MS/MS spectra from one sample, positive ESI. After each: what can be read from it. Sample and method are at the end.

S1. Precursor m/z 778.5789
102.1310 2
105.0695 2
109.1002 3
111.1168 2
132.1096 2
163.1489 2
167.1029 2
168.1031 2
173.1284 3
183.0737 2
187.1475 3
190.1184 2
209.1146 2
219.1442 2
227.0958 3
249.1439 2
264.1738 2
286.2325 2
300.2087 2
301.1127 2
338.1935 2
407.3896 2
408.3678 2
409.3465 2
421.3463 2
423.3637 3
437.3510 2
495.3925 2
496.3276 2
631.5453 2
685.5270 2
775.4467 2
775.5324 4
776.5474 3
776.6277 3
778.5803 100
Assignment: Tentative composition C43H81NNaO9+. A better scan would help confirm this. (p = 0.71). Observed at 558 s.
Peak formulas, by exact mass: 778.5803 = C43H81NNaO9+ precursor; 496.3276 = C27H46NO7+; 495.3925 = C29H53NO5+•; 437.3510 = C26H47NO4+•; 423.3637 = C30H47O+; 421.3463 = C30H45O+; 409.3465 = C29H45O+; 407.3896 = C27H51O2+; 338.1935 = C16H29NNaO5+; 300.2087 = C20H28O2+•; 264.1738 = C19H22N+; 209.1146 = C10H18NaO3+; 187.1475 = C14H19+; 163.1489 = C12H19+; 111.1168 = C8H15+; 109.1002 = C8H13+; 105.0695 = C8H9+

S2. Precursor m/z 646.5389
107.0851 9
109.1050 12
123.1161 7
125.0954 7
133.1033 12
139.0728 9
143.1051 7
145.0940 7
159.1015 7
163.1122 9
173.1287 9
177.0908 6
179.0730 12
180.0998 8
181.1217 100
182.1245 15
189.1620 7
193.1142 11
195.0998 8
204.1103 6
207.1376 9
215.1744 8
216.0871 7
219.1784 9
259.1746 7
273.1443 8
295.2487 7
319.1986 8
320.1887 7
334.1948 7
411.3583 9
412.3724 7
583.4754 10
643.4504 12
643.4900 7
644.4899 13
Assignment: Tentative composition C40H72NO5+. (p = 0.84). Observed at 542 s.
Peak formulas, by exact mass: 216.0871 = C9H14NO5+; 207.1376 = C13H19O2+; 181.1217 = C11H17O2+; 179.0730 = C13H9N+•; 177.0908 = C11H13O2+; 163.1122 = C11H15O+; 159.1015 = C8H15O3+; 125.0954 = C8H13O+; 123.1161 = C9H15+; 107.0851 = C8H11+

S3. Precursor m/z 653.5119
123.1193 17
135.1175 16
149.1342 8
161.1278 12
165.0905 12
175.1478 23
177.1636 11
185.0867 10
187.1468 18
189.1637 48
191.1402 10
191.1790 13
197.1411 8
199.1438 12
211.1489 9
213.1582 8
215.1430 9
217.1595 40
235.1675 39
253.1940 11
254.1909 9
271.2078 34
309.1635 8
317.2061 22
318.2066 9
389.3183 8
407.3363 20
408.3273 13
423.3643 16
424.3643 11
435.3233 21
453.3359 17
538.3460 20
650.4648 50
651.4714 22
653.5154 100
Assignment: Ion C42H69O5+, likely [M+H]+ of C42H68O5; structure open. Observed at 559 s.

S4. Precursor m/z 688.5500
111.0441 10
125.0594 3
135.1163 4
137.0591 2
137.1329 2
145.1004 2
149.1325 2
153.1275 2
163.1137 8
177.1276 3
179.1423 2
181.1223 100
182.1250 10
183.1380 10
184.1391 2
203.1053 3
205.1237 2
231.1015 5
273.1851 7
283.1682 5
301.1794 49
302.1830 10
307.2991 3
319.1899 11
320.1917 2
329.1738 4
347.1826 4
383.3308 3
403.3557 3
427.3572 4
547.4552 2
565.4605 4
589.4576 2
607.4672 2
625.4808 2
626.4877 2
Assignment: Tentative composition C42H74NO6+. A better scan would help confirm this. (p = 0.80). Observed at 554 s.
Peak formulas, by exact mass: 319.1899 = C19H27O4+; 301.1794 = C19H25O3+; 283.1682 = C19H23O2+; 273.1851 = C18H25O2+; 231.1015 = C14H15O3+; 183.1380 = C11H19O2+; 181.1223 = C11H17O2+; 111.0441 = C6H7O2+

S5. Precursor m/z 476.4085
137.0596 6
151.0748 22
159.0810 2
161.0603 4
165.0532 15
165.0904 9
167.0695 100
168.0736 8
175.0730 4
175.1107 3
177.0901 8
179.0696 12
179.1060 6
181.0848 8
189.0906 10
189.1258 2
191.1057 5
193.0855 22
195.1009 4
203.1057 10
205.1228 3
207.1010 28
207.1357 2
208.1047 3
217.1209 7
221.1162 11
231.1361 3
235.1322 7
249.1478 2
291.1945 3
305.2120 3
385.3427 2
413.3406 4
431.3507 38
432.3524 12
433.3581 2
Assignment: Tentative composition C30H54NO3+. A better scan would help confirm this. (p = 0.81). Observed at 552 s.
Peak formulas, by exact mass: 431.3507 = C28H47O3+ loss of C2H7N; 235.1322 = C14H19O3+; 221.1162 = C13H17O3+; 217.1209 = C14H17O2+; 207.1010 = C12H15O3+; 203.1057 = C13H15O2+; 195.1009 = C11H15O3+; 193.0855 = C11H13O3+; 191.1057 = C12H15O2+; 189.0906 = C12H13O2+; 181.0848 = C10H13O3+; 179.1060 = C11H15O2+; 179.0696 = C10H11O3+; 177.0901 = C11H13O2+; 167.0695 = C9H11O3+; 165.0904 = C10H13O2+; 151.0748 = C9H11O2+; 137.0596 = C8H9O2+

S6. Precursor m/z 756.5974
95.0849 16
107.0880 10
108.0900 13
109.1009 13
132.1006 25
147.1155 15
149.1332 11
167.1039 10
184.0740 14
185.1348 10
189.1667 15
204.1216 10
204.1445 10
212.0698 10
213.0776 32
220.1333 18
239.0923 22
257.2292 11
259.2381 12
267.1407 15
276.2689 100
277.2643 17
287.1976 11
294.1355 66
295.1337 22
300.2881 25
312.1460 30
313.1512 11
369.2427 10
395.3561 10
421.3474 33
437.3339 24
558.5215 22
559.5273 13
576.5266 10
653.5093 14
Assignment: Tentative composition C43H82NO9+. (p = 0.58). Observed at 559 s.
Peak formulas, by exact mass: 559.5273 = C34H71O5+; 369.2427 = C24H33O3+; 300.2881 = C18H38NO2+; 295.1337 = C19H19O3+; 276.2689 = C19H34N+; 239.0923 = C12H15O5+; 220.1333 = C13H18NO2+; 213.0776 = C13H11NO2+•; 212.0698 = C13H10NO2+; 149.1332 = C11H17+; 109.1009 = C8H13+; 95.0849 = C7H11+

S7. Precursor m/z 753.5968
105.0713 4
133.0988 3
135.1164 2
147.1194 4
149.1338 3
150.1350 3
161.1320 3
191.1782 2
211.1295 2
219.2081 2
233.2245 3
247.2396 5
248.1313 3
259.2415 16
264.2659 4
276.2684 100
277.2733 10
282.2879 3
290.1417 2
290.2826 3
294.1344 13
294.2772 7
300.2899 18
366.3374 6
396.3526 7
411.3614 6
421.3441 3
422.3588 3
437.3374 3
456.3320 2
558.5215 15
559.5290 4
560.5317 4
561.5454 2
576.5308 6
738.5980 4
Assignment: Likely the lipid HexCer 37:4;O2 (C43H77NO8, [M+NH4]+). (p = 0.76). Observed at 558 s.
Peak formulas, by exact mass: 411.3614 = C29H47O+; 366.3374 = C23H44NO2+; 300.2899 = C18H38NO2+; 294.1344 = C15H20NO5+; 276.2684 = C19H34N+; 259.2415 = C19H31+

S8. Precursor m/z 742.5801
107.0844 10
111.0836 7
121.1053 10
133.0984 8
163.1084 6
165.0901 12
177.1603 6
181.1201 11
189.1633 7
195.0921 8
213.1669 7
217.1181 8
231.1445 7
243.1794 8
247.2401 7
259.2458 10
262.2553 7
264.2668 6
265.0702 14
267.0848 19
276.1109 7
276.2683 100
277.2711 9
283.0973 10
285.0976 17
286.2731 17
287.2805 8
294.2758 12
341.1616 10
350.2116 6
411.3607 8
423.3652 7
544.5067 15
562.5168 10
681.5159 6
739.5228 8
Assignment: Likely the lipid HexCer 36:2;O3 (C42H79NO9, [M+H]+). (p = 0.75). Observed at 544 s.
Peak formulas, by exact mass: 562.5168 = C36H68NO3+; 544.5067 = C36H66NO2+; 350.2116 = C23H28NO2+; 286.2731 = C17H36NO2+; 285.0976 = C13H17O7+; 283.0973 = C17H15O4+; 276.2683 = C19H34N+; 267.0848 = C13H15O6+; 265.0702 = C13H13O6+; 189.1633 = C14H21+; 165.0901 = C10H13O2+; 107.0844 = C8H11+

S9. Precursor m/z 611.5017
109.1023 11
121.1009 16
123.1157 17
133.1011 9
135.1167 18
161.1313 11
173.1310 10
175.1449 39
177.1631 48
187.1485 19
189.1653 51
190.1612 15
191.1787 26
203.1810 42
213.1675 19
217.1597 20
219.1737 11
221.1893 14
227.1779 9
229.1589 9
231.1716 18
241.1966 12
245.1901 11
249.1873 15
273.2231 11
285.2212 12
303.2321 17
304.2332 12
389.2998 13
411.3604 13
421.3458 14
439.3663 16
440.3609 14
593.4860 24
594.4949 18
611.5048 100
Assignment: The ion is C40H67O4+. A better scan would help confirm this. Observed at 555 s.

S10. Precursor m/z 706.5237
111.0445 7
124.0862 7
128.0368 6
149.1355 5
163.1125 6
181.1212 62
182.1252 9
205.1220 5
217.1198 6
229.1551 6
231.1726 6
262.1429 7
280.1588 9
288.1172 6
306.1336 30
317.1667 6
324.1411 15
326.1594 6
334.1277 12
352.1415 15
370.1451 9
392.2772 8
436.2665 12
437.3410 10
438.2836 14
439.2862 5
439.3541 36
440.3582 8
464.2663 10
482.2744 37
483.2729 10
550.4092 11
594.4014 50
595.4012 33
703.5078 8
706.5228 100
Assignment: Small ions: 124.0862 C6H10N3+, 111.0445 C6H7O2+. No formula scored well. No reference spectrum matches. Observed at 548 s.

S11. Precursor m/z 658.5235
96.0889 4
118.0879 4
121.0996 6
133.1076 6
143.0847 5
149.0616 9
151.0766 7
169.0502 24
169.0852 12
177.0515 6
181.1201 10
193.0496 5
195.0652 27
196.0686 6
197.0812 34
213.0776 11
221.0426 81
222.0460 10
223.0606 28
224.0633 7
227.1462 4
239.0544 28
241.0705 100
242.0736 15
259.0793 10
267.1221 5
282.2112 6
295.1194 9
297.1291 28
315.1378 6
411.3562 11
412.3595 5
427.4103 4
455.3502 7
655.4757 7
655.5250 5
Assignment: Tentative composition C37H72NO8+. (p = 0.55). Observed at 551 s.
Peak formulas, by exact mass: 267.1221 = C14H19O5+; 241.0705 = C11H13O6+; 239.0544 = C11H11O6+; 223.0606 = C11H11O5+; 213.0776 = C13H11NO2+•; 197.0812 = C10H13O4+; 195.0652 = C10H11O4+; 193.0496 = C10H9O4+; 169.0852 = C9H13O3+; 169.0502 = C8H9O4+; 143.0847 = C11H11+

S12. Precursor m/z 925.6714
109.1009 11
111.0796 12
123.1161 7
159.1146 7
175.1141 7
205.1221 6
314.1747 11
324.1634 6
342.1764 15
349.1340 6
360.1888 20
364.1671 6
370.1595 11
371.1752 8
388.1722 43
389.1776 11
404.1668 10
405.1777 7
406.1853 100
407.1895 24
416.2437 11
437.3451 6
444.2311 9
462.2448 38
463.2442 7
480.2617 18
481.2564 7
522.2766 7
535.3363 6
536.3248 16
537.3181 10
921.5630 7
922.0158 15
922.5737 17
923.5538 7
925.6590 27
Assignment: Small ions: 123.1161 C9H15+, 109.1009 C8H13+. No formula scored well. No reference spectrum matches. Observed at 546 s.

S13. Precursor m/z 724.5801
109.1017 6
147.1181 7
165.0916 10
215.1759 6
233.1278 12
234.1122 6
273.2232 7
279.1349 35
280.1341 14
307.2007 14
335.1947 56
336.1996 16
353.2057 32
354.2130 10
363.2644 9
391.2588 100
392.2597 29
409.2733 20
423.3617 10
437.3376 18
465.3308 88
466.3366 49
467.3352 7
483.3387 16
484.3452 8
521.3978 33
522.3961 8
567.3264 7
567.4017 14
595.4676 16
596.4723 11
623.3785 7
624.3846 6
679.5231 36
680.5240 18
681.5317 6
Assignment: Mass differences fit C2H7N to 679.5231. Small ions: 165.0916 C10H13O2+, 109.1017 C8H13+. No formula scored well. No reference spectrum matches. Observed at 548 s.

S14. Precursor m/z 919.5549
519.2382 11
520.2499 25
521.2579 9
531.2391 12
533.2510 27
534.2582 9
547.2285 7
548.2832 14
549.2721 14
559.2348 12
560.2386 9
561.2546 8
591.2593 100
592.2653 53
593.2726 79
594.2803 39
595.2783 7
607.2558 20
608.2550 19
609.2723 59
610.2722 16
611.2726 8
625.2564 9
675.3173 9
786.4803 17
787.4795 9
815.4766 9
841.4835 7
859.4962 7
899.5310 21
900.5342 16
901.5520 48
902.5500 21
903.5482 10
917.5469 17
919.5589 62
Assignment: Tentative composition C55H75N4O8+. (p = 0.58). Observed at 545 s.
Peak formulas, by exact mass: 919.5589 = C55H75N4O8+ precursor; 902.5500 = C55H74N4O7+•; 900.5342 = C55H72N4O7+•; 859.4962 = C52H67N4O7+ loss of C3H8O; 815.4766 = C50H63N4O6+; 675.3173 = C40H43N4O6+; 625.2564 = C36H37N2O8+; 611.2726 = C36H39N2O7+; 609.2723 = C35H37N4O6+; 607.2558 = C35H35N4O6+; 594.2803 = C32H40N3O8+; 592.2653 = C32H38N3O8+; 591.2593 = C35H35N4O5+; 560.2386 = C31H34N3O7+; 548.2832 = C27H40N4O8+•; 534.2582 = C30H36N3O6+; 533.2510 = C32H37O7+; 521.2579 = C25H37N4O8+; 520.2499 = C34H34NO4+

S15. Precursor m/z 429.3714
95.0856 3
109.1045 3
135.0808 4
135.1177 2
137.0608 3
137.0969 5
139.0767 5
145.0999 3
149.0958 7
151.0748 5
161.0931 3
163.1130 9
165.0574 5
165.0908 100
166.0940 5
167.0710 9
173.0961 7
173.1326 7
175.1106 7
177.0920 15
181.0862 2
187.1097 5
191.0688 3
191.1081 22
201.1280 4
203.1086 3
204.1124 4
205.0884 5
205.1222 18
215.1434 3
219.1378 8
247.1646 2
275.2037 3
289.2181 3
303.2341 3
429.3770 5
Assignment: The ion is C29H49O2+. Class: Prenol lipids. A better scan would help confirm this. (p = 0.94). Observed at 548 s.
Structure candidates for C29H48O2 [M+H]+, most likely first: C=C(C)CCCC(C)CCCC(C)CCCC1(C)CCc2c(C)c(O)c(C)c(C)c2O1, p=30%; C=C(C)C(CCC(C)CCCC(C)C)CCC1(C)CCc2c(C)c(O)c(C)c(C)c2O1, p=3%; not listed, p=67%
Peak formulas, by exact mass: 429.3770 = C29H49O2+ precursor; 219.1378 = C14H19O2+; 205.1222 = C13H17O2+; 175.1106 = C12H15O+; 173.1326 = C13H17+; 173.0961 = C12H13O+; 165.0908 = C10H13O2+; 151.0748 = C9H11O2+; 149.0958 = C10H13O+; 137.0969 = C9H13O+

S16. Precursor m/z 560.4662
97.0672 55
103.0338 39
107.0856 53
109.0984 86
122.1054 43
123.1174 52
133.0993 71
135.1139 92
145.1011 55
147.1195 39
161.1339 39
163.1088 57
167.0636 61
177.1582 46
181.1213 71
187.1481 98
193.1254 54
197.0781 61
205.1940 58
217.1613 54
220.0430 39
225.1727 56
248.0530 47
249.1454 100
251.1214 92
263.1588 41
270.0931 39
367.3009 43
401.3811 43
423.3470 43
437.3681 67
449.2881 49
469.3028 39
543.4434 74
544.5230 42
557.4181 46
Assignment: Tentative composition C35H62NO4+. Some main peaks are unassigned, so the spectrum may be mixed. Observed at 545 s.

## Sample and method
Sample origin: Atta texana
Acquired on: maXis
Setting: fungus garden layer C
Method: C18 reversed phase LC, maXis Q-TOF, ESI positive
Material: fungus garden
Extract: dichloromethane-methanol (2:1)
Dataset: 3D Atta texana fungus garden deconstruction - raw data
Keywords: Atta texana, Fungus-growing Atta texana
